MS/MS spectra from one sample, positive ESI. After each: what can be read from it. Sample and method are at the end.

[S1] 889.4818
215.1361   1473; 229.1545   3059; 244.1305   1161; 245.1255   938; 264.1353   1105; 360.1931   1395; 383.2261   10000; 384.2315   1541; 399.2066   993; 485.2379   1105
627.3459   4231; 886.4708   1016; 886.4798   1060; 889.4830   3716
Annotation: Tentative composition C46H65N8O10+. It comes off at 258 s.
Peaks:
- 229.1545: C11H21N2O3+
- 264.1353: C13H18N3O3+
- 889.4830: C46H65N8O10+ precursor

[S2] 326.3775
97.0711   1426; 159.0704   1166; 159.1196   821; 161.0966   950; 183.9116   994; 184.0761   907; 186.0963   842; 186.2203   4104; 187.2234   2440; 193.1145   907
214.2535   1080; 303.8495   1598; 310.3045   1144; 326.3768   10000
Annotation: Tentatively Didecyl-dimethylammonium, CCCCCCCCCC[N+](C)(C)CCCCCCCCCC or a related isomer (C22H48N, [M]+). It comes off at 468 s.

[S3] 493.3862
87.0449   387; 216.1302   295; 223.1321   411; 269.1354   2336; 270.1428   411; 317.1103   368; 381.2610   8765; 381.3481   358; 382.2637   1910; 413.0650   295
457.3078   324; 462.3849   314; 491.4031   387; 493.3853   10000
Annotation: C28H54NaO5+; most likely C28H54O5 as [M+Na]+. No structure assigned. It comes off at 689 s.
Peaks:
- 87.0449: C4H7O2+
- 269.1354: C12H22NaO5+
- 381.2610: C20H38NaO5+
- 493.3853: C28H54NaO5+ precursor
Chance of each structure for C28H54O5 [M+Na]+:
- 2-ethylhexyl 6-[6-(2-ethylhexoxy)-6-oxohexoxy]hexanoate, CCCCC(CC)COC(=O)CCCCCOCCCCCC(=O)OCC(CC)CCCC (21%)
- CCCCC(CC)COC(=O)CC(OCC(CC)CCCC)C(=O)OCC(CC)CCCC (in silico) (3%)
- not listed (76%)

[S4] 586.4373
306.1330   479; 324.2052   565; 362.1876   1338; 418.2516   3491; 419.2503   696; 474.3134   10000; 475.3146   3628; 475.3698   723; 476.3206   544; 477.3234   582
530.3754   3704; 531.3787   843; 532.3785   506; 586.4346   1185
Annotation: C36H61NO3P+; most likely C36H60NO3P as [M+H]+. No structure assigned. Likely class: Benzene and substituted derivatives. It comes off at 714 s.
Peaks:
- 362.1876: C20H29NO3P+
- 418.2516: C24H37NO3P+
- 474.3134: C28H45NO3P+
- 530.3754: C32H53NO3P+
- 586.4346: C36H61NO3P+ precursor
Chance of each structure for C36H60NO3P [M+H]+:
- CCCCN(CCCC)P(=O)(Oc1ccc(C(C)(C)C)cc1C(C)(C)C)Oc1ccc(C(C)(C)C)cc1C(C)(C)C (in silico) (11%)
- CC(C)(C)c1cc(C(C)(C)C)c(OP(N)(=O)Oc2c(C(C)(C)C)cc(C(C)(C)C)cc2C(C)(C)C)c(C(C)(C)C)c1 (in silico) (3%)
- not listed (86%)

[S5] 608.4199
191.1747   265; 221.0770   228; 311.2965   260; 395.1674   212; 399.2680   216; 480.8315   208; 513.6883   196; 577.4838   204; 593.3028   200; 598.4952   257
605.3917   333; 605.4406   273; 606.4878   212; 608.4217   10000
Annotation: Tentative composition C36H60NNaO3P+. Another ion of the same compound would help confirm this. It comes off at 716 s.

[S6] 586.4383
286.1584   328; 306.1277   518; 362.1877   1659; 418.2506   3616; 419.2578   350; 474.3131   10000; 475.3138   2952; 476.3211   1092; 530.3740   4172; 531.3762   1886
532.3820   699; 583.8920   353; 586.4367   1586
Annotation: C36H61NO3P+; most likely C36H60NO3P as [M+H]+. No structure assigned. Likely class: Benzene and substituted derivatives. It comes off at 717 s.
Peaks:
- 362.1877: C20H29NO3P+
- 418.2506: C24H37NO3P+
- 474.3131: C28H45NO3P+
- 530.3740: C32H53NO3P+
- 586.4367: C36H61NO3P+ precursor
Chance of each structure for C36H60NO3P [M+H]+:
- CCCCN(CCCC)P(=O)(Oc1ccc(C(C)(C)C)cc1C(C)(C)C)Oc1ccc(C(C)(C)C)cc1C(C)(C)C (in silico) (11%)
- CC(C)(C)c1cc(C(C)(C)C)c(OP(N)(=O)Oc2c(C(C)(C)C)cc(C(C)(C)C)cc2C(C)(C)C)c(C(C)(C)C)c1 (in silico) (3%)
- not listed (86%)

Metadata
Organism or sample type: Staphylococcus aureus
MS platform: maXis
Medium: Todd Hewitt agar
Project: ref Bacteria Firmicutes Bacilli Bacillales Staphylococcaceae Staphylococcus aureus VVP01
